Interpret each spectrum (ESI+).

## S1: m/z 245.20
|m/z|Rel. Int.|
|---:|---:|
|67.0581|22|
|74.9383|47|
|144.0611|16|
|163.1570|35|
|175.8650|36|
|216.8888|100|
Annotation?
Likely inorganic or metal-containing ion. A better scan would help confirm this. (p = 0.78). tR 15.4 min.

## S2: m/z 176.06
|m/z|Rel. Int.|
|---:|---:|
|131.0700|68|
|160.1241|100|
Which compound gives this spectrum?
Likely inorganic or metal-containing ion. A better scan would help confirm this. (p = 0.78). tR 15.4 min.

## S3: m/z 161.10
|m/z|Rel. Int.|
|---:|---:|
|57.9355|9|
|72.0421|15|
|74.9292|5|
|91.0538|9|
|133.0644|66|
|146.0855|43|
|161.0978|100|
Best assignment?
No annotation. tR 15.4 min.

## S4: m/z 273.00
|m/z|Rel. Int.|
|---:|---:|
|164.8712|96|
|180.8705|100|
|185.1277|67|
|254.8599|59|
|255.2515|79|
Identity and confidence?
Likely inorganic or metal-containing ion. A better scan would help confirm this. (p = 0.78). tR 15.4 min.

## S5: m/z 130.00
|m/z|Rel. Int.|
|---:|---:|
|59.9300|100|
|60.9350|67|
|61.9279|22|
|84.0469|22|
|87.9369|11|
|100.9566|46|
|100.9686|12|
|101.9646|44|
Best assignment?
Likely inorganic or metal-containing ion. (p = 0.80). tR 15.4 min.

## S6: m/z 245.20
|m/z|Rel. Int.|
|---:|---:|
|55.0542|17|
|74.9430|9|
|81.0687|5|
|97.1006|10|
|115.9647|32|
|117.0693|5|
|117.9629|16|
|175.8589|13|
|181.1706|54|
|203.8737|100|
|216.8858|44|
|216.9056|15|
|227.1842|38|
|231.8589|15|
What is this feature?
Likely inorganic or metal-containing ion. A better scan would help confirm this. (p = 0.78). tR 15.4 min.

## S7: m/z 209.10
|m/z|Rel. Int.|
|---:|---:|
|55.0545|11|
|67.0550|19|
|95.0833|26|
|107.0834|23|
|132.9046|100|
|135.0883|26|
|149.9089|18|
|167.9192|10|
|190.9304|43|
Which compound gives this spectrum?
Likely inorganic or metal-containing ion. A better scan would help confirm this. (p = 0.78). tR 15.4 min.

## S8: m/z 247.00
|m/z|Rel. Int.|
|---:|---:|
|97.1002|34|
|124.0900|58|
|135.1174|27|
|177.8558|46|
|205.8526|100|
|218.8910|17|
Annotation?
Likely inorganic or metal-containing ion. A better scan would help confirm this. (p = 0.78). tR 15.4 min.

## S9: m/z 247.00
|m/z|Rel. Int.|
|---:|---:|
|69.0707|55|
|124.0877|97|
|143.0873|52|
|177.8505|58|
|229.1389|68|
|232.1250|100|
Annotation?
Likely inorganic or metal-containing ion. A better scan would help confirm this. (p = 0.78). tR 15.4 min.

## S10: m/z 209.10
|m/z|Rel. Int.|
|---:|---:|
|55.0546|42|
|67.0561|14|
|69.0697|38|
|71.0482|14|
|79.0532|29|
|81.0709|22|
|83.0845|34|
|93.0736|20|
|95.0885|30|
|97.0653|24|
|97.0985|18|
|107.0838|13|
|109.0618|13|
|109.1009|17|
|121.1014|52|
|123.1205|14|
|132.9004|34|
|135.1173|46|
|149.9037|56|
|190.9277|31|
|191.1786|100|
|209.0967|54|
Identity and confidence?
Likely inorganic or metal-containing ion. A better scan would help confirm this. (p = 0.78). tR 15.4 min.

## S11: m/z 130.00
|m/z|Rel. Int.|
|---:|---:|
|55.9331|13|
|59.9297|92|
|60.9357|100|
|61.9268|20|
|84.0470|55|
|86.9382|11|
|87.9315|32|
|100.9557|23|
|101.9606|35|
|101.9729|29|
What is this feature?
Likely inorganic or metal-containing ion. (p = 0.80). tR 15.4 min.

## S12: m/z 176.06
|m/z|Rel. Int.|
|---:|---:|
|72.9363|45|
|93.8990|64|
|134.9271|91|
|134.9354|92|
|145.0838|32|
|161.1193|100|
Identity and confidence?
Likely inorganic or metal-containing ion. A better scan would help confirm this. (p = 0.78). tR 15.5 min.

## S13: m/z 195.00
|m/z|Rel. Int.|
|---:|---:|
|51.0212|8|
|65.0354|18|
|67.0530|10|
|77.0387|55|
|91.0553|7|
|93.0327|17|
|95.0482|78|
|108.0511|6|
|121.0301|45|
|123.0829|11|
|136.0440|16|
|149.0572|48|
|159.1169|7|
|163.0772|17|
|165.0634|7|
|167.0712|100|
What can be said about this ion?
Unknown. tR 15.4 min.

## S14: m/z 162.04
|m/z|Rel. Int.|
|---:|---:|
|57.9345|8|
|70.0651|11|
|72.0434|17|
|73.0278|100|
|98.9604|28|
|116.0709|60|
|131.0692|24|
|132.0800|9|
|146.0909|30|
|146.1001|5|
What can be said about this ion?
Unknown. tR 15.5 min.

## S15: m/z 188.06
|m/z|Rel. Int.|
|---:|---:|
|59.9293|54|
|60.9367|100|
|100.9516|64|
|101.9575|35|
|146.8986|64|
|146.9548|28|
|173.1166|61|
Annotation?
Likely inorganic or metal-containing ion. (p = 0.80). tR 15.4 min.

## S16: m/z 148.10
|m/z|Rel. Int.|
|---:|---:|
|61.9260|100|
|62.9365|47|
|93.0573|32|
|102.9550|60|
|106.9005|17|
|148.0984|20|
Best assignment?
Likely inorganic or metal-containing ion. A better scan would help confirm this. (p = 0.78). tR 15.4 min.

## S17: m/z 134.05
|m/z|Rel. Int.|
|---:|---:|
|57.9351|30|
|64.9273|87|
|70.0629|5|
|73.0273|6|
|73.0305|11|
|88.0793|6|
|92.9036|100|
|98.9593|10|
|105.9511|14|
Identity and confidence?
Likely inorganic or metal-containing ion. (p = 0.80). tR 15.4 min.

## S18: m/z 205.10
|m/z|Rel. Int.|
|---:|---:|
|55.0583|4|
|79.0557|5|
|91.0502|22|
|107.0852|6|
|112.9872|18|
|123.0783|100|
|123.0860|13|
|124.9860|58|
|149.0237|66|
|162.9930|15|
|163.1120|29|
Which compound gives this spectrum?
No annotation. tR 15.4 min.

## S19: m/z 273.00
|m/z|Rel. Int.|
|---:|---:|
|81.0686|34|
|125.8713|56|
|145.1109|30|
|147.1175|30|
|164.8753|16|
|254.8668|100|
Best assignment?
Likely inorganic or metal-containing ion. A better scan would help confirm this. (p = 0.78). tR 15.5 min.

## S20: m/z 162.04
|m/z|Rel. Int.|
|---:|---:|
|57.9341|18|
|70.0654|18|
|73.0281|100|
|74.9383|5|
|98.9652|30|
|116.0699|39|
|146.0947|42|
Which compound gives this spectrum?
Small ions: 73.0281 C3H5O2+. tR 15.4 min.

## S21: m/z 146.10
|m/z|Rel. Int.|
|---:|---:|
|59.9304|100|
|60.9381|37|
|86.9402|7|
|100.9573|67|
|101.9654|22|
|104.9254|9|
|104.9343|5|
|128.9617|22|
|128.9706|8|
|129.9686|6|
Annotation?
Likely inorganic or metal-containing ion. (p = 0.80). tR 15.4 min.

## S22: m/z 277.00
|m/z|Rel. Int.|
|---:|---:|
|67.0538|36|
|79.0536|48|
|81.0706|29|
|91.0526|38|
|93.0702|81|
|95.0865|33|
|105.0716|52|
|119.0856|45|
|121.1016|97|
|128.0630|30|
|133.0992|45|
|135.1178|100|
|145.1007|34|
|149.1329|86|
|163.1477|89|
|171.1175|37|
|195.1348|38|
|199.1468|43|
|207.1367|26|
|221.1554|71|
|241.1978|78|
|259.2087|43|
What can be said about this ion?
Small ions: 93.0702 C7H9+, 67.0538 C5H7+. tR 15.4 min.

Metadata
Source: Mus musculus
Mass spectrometer: ABI Sciex 5600 TripleTOF
Run details: genotype: Ahr heterozygous (Ahr+/-); treatment: none (chow diet); material: serum; chromatography: Reversed phase; ACQUITY UPLC BEH C18 (100 x 2.1mm,1.7um)
Title: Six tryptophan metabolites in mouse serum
